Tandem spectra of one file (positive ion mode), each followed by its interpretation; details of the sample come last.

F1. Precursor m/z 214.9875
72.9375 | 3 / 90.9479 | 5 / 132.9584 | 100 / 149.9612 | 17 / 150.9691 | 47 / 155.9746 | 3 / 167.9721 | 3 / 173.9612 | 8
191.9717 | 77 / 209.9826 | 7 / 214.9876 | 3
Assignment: Likely inorganic or metal-containing ion. (p = 0.80). Retention 467 s.

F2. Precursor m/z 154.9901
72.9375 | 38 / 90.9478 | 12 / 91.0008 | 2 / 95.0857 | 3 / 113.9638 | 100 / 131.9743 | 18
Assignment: Likely inorganic or metal-containing ion. (p = 0.80). Retention 468 s.

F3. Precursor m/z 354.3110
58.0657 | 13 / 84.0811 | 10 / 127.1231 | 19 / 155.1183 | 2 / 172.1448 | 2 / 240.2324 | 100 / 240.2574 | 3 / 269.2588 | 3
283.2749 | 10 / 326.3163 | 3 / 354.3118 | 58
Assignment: Candidate ion formulas, none certain: C20H40N3O2+ 0.78. The first would be C20H39N3O2 as [M+H]+. Assuming C20H40N3O2+: fragment formulas: 283.2749 C17H35N2O+, 240.2324 C15H30NO+, 127.1231 C7H15N2+, 84.0811 C5H10N+, 58.0657 C3H8N+. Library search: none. Retention 468 s.

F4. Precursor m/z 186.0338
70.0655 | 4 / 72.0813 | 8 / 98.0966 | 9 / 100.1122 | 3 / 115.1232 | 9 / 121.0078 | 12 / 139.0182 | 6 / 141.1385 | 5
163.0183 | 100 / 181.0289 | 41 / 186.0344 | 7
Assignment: No confident formula. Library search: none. Retention 469 s.

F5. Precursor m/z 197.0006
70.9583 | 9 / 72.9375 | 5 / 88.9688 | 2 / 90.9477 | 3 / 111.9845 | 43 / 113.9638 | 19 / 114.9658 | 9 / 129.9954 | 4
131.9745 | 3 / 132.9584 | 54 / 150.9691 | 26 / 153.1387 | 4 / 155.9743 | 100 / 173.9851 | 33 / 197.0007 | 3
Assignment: Likely inorganic or metal-containing ion. (p = 0.80). Retention 469 s.

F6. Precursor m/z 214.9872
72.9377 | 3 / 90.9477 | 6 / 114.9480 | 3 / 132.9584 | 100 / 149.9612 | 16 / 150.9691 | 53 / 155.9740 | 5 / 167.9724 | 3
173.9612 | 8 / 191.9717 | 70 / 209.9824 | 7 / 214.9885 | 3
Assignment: Likely inorganic or metal-containing ion. (p = 0.80). Retention 472 s.

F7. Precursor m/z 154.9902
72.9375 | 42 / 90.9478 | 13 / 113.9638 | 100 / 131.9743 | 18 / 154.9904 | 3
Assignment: Likely inorganic or metal-containing ion. (p = 0.80). Retention 473 s.

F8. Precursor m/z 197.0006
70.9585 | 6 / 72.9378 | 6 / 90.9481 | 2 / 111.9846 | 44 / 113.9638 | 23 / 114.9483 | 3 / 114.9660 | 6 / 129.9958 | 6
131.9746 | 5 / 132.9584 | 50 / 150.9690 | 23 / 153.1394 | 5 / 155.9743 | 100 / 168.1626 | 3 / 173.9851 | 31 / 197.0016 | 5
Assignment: Likely inorganic or metal-containing ion. (p = 0.80). Retention 474 s.

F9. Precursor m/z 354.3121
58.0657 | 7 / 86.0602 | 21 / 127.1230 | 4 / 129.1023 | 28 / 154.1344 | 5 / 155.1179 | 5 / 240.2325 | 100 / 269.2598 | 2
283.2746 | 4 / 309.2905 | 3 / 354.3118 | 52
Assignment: Candidate ion formulas, none certain: C20H40N3O2+ 0.26. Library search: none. Retention 475 s.

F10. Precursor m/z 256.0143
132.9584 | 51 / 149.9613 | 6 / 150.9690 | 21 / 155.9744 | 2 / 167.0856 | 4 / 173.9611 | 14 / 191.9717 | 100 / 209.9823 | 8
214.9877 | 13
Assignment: Likely inorganic or metal-containing ion. (p = 0.80). Retention 475 s.

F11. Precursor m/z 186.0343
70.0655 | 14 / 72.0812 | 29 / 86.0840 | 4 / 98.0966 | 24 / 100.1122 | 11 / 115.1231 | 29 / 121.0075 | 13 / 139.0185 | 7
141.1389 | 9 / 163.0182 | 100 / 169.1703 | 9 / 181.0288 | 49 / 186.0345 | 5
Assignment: No confident formula. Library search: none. Retention 476 s.

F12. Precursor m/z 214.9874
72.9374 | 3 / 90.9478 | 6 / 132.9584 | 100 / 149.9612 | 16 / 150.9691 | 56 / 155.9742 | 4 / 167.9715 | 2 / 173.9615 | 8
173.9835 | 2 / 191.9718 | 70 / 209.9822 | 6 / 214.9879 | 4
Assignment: Likely inorganic or metal-containing ion. (p = 0.80). Retention 477 s.

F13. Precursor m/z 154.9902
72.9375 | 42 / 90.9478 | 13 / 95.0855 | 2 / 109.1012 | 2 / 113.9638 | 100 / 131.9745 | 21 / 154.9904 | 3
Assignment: Likely inorganic or metal-containing ion. (p = 0.80). Retention 479 s.

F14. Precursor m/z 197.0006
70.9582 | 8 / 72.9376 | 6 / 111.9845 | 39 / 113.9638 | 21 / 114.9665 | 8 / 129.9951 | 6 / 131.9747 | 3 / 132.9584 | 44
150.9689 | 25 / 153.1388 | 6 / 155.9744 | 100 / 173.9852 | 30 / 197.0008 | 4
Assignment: Likely inorganic or metal-containing ion. (p = 0.80). Retention 479 s.

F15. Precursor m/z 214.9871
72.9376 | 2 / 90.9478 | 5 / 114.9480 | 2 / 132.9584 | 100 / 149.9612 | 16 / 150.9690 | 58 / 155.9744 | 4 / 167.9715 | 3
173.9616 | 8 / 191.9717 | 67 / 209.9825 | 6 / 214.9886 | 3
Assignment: Likely inorganic or metal-containing ion. (p = 0.80). Retention 482 s.

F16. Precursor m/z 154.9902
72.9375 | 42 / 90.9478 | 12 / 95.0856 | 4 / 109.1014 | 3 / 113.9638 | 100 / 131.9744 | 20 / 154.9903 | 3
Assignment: Likely inorganic or metal-containing ion. (p = 0.80). Retention 486 s.

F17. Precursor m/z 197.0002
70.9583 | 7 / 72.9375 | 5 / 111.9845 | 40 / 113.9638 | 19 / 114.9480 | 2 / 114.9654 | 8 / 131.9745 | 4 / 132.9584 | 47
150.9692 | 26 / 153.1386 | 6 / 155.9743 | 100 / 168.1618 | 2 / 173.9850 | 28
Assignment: Likely inorganic or metal-containing ion. (p = 0.80). Retention 487 s.

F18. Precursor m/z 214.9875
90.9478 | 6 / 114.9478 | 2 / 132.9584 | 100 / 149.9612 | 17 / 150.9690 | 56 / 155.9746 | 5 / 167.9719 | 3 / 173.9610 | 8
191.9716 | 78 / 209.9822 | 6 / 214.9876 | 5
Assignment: Likely inorganic or metal-containing ion. (p = 0.80). Retention 488 s.

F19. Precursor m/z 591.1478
53.9926 | 4 / 63.0278 | 5 / 93.0927 | 5 / 107.0495 | 37 = C7H7O+ / 137.0236 | 100 = C7H5O3+ / 153.0181 | 8 = C7H5O4+ / 258.0525 | 10 = C14H10O5+• / 285.0410 | 14
317.0656 | 43 = C16H13O7+ / 327.0515 | 14 / 364.4160 | 7 / 481.0363 | 8 / 559.1190 | 14
Assignment: Best ion formula, uncertain: C31H27O12+. (p = 0.64). Retention 488 s.

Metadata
Organism: Bifidobacterium longum subsp. infantis
Acquired on: Q Exactive
Time: 120 h
Medium: PBS 1x enriched with chemical compounds
Extract: methanol-water 1:1
Material: bacterial culture
Method: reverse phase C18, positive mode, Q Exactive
Setting: anaerobic
Study: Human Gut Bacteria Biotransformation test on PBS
